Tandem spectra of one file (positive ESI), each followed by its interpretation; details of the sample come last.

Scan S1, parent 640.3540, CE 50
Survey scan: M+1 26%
  187.9501 = 514
  177.9393 = 472
  164.0072 = 488
  86.0966 = 1000 C5H12N+
  72.0809 = 729 C4H10N+
  70.0652 = 516 C4H8N+
ID: Ion formula probably C26H46N11O8+. This ion alone may not settle the call. RT = 6.9 min

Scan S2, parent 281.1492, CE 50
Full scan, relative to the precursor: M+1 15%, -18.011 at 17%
  183.0849 = 46
  166.0583 = 45
  165.0548 = 32
  137.0793 = 73
  136.0760 = 42 C8H10NO+
  73.0840 = 364
  72.0807 = 1000 C4H10N+
  56.0577 = 66
  55.0541 = 176 C4H7+
ID: [M+H]+ of C14H20N2O4; probably Val-Tyr, CC(C)C(N)C(=O)NC(Cc1ccc(O)cc1)C(=O)O or a near isomer. Likely class: Carboxylic acids and derivatives. RT = 6.8 min.
Structure candidates for C14H20N2O4 [M+H]+, most likely first: Val-Tyr, CC(C)C(N)C(=O)NC(Cc1ccc(O)cc1)C(=O)O, p=0.72; something else, p=0.28

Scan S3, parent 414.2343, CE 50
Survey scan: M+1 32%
  337.1345 = 39
  327.1382 = 43
  295.9344 = 38
  285.3509 = 39
  244.1300 = 101
  187.1065 = 182
  155.0817 = 170 C7H11N2O2+
  143.1183 = 150 C7H15N2O+
  127.0867 = 231 C6H11N2O+
  102.8827 = 38
  81.9174 = 39
  81.0538 = 39
  72.0808 = 232 C4H10N+
  70.0650 = 1000 C4H8N+
ID: [M+H]+ of C18H31N5O6; a weak lead is CC(N)C(=O)NC(C(=O)NCC(=O)N1CCCC1C(=O)NC(C)C(=O)O)C(C)C or something close to it. Likely class: Polypeptides. RT = 6.9 min.
Structure candidates for C18H31N5O6 [M+H]+, most likely first: CC(N)C(=O)NC(C(=O)NCC(=O)N1CCCC1C(=O)NC(C)C(=O)O)C(C)C, p=0.39; CC(NC(=O)C1CCCN1C(=O)CNC(=O)C(C)NC(=O)C(N)C(C)C)C(=O)O (in silico), p=0.03; something else, p=0.58

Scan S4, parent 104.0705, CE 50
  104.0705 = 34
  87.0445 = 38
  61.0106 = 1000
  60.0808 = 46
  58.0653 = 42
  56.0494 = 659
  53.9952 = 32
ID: C4H10NO2+; most likely C4H9NO2 as [M+H]+. No structure assigned. Much of the strong signal is not assigned to this ion. The spectrum may be mixed. RT = 6.8 min

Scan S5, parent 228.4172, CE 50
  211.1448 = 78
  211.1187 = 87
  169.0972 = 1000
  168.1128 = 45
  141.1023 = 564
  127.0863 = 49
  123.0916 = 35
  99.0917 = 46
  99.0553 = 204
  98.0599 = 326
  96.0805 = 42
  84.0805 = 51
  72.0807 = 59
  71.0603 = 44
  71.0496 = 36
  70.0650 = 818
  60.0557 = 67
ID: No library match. Formula: undetermined. The spectrum may be mixed. RT = 6.9 min

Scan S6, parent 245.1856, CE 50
  86.0963 = 1000 C5H12N+
  70.0650 = 302 C4H8N+
  69.0699 = 87 C5H9+
ID: [M+H]+ of C12H24N2O3; a weak lead is H-Leu-Ile-OH, CCC(C)C(NC(=O)C(N)CC(C)C)C(=O)O or something close to it. Likely class: Carboxylic acids and derivatives. RT = 6.9 min

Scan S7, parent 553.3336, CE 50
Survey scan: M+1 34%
  244.1288 = 308 C10H18N3O4+
  227.1020 = 54 C10H15N2O4+
  211.1445 = 67 C11H19N2O2+
  183.1493 = 73 C10H19N2O+
  182.8188 = 35
  147.0766 = 120 C5H11N2O3+
  130.0500 = 93 C5H8NO3+
  98.0599 = 54 C5H8NO+
  86.0965 = 102 C5H12N+
  72.0809 = 88 C4H10N+
  70.0650 = 1000 C4H8N+
ID: [M+H]+ of C26H44N6O7; a weak lead is CC(C)CC(N)C(=O)N1CCCC1C(=O)NC(C(=O)N1CCCC1C(=O)NC(CCC(N)=O)C(=O)O)C(C)C or something close to it. RT = 6.9 min.
Structure candidates for C26H44N6O7 [M+H]+, most likely first: CC(C)CC(N)C(=O)N1CCCC1C(=O)NC(C(=O)N1CCCC1C(=O)NC(CCC(N)=O)C(=O)O)C(C)C, p=0.53; something else, p=0.47

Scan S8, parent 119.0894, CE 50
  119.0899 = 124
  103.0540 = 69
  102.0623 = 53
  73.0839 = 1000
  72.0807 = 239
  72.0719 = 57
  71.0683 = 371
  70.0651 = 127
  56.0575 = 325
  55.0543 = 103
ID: Ion formula C5H12NO2+; adduct and structure open. What was isolated is the M+1 isotope of that ion. RT = 6.8 min

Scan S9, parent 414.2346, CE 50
  410.9923 = 51
  244.1294 = 107 C10H18N3O4+
  187.1076 = 209 C8H15N2O3+
  155.0816 = 184 C7H11N2O2+
  145.0420 = 47
  143.1177 = 126 C7H15N2O+
  130.0497 = 65 C5H8NO3+
  127.0861 = 254 C6H11N2O+
  84.0808 = 53 C5H10N+
  84.0441 = 55 C4H6NO+
  72.0808 = 342 C4H10N+
  70.0650 = 1000 C4H8N+
ID: [M+H]+ of C18H31N5O6; a weak lead is CC(N)C(=O)NC(C(=O)NCC(=O)N1CCCC1C(=O)NC(C)C(=O)O)C(C)C or something close to it. Likely class: Polypeptides. RT = 6.8 min.
Structure candidates for C18H31N5O6 [M+H]+, most likely first: CC(N)C(=O)NC(C(=O)NCC(=O)N1CCCC1C(=O)NC(C)C(=O)O)C(C)C, p=0.39; CC(NC(=O)C1CCCN1C(=O)CNC(=O)C(C)NC(=O)C(N)C(C)C)C(=O)O (in silico), p=0.03; something else, p=0.58

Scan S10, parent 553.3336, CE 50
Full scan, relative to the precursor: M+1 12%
  244.1293 = 391 C10H18N3O4+
  227.1014 = 35
  211.1445 = 118 C11H19N2O2+
  183.1498 = 85 C10H19N2O+
  147.0764 = 174 C5H11N2O3+
  130.0496 = 108 C5H8NO3+
  98.0598 = 37
  86.0966 = 78 C5H12N+
  72.0808 = 86 C4H10N+
  70.0650 = 1000 C4H8N+
ID: [M+H]+ of C26H44N6O7; a weak lead is CC(C)CC(N)C(=O)N1CCCC1C(=O)NC(C(=O)N1CCCC1C(=O)NC(CCC(N)=O)C(=O)O)C(C)C or something close to it. RT = 6.8 min.
Structure candidates for C26H44N6O7 [M+H]+, most likely first: CC(C)CC(N)C(=O)N1CCCC1C(=O)NC(C(=O)N1CCCC1C(=O)NC(CCC(N)=O)C(=O)O)C(C)C, p=0.54; something else, p=0.46

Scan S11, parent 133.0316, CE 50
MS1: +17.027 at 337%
  133.0316 = 319 C5H9O2S+ precursor
  105.0002 = 68 C3H5O2S+
  87.0997 = 218
  87.0262 = 1000 C4H7S+
  86.0965 = 59
  85.0284 = 111 C4H5O2+
  85.0107 = 52 C4H5S+
  77.0055 = 70 C2H5OS+
  75.0263 = 53 C3H7S+
  72.0029 = 46
  61.0106 = 924 C2H5S+
  58.9951 = 130 C2H3S+
  57.0335 = 87 C3H5O+
  53.0386 = 85 C4H5+
  44.9793 = 288 CHS+
  44.0495 = 70
  43.9285 = 31
  41.0386 = 35
ID: C5H9O2S+; most likely C5H8O2S as [M+H]+. No structure assigned. RT = 6.8 min.
Structure candidates for C5H8O2S [M+H]+, most likely first: 3-methylsulfanyloxolan-2-one, CSC1CCOC1=O, p=0.19; something else, p=0.81

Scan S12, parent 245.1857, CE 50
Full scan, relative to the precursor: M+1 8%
  132.0661 = 47 C5H10NO3+
  116.0708 = 38
  100.0758 = 31
  86.0963 = 1000 C5H12N+
  86.0599 = 36
  70.0650 = 313 C4H8N+
  69.0699 = 91 C5H9+
  58.0651 = 41 C3H8N+
ID: [M+H]+ of C12H24N2O3; a weak lead is H-Leu-Ile-OH, CCC(C)C(NC(=O)C(N)CC(C)C)C(=O)O or something close to it. Likely class: Carboxylic acids and derivatives. RT = 6.8 min

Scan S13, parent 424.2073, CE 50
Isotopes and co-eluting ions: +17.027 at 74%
  291.3062 = 67
  249.1611 = 85
  210.2202 = 53
  148.0596 = 58 C5H10NO4+
  136.0756 = 1000 C8H10NO+
  119.0497 = 143 C8H7O+
  91.0545 = 157 C7H7+
  86.0965 = 364 C5H12N+
  84.0446 = 64 C4H6NO+
ID: [M+H]+ of C20H29N3O7; a weak lead is Tyr-Ile-Glu, CCC(C)C(NC(=O)C(N)Cc1ccc(O)cc1)C(=O)NC(CCC(=O)O)C(=O)O or something close to it. Likely class: Polypeptides. RT = 6.8 min.
Structure candidates for C20H29N3O7 [M+H]+, most likely first: Tyr-Leu-Glu, CC(C)CC(NC(=O)C(N)Cc1ccc(O)cc1)C(=O)NC(CCC(=O)O)C(=O)O, p=0.30; Tyr-Ile-Glu, CCC(C)C(NC(=O)C(N)Cc1ccc(O)cc1)C(=O)NC(CCC(=O)O)C(=O)O, p=0.05; Tyr-Glu-Leu, CC(C)CC(NC(=O)C(CCC(=O)O)NC(=O)C(N)Cc1ccc(O)cc1)C(=O)O, p=0.03; something else, p=0.62

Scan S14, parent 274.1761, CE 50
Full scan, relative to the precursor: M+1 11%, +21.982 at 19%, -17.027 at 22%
  175.1081 = 35
  171.1490 = 94 C9H19N2O+
  72.0807 = 1000 C4H10N+
  55.0542 = 86 C4H7+
ID: [M+H]+ of C12H23N3O4; a weak lead is Val-Val-Gly, CC(C)C(N)C(=O)NC(C(=O)NCC(=O)O)C(C)C or something close to it. RT = 6.8 min.
Structure candidates for C12H23N3O4 [M+H]+, most likely first: Val-Val-Gly, CC(C)C(N)C(=O)NC(C(=O)NCC(=O)O)C(C)C, p=0.60; something else, p=0.40

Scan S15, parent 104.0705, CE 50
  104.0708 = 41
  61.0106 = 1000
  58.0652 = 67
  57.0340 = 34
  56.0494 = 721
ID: C4H10NO2+; most likely C4H9NO2 as [M+H]+. No structure assigned. Much of the strong signal is not assigned to this ion. RT = 6.9 min

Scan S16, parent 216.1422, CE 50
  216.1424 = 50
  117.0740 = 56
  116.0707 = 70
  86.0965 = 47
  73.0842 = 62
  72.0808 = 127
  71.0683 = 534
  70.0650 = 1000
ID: [M+H]+ of C10H18N2O3; probably H-Pro-Val-OH, CC(C)C(NC(=O)C1CCCN1)C(=O)O or a near isomer. Likely class: Carboxylic acids and derivatives. What was isolated is the M+1 isotope of that ion. RT = 6.8 min

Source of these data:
Acquired on: Thermo Orbitrap Exploris 240
Run type: pooled QC
Run details: material: Bacterial cells
Data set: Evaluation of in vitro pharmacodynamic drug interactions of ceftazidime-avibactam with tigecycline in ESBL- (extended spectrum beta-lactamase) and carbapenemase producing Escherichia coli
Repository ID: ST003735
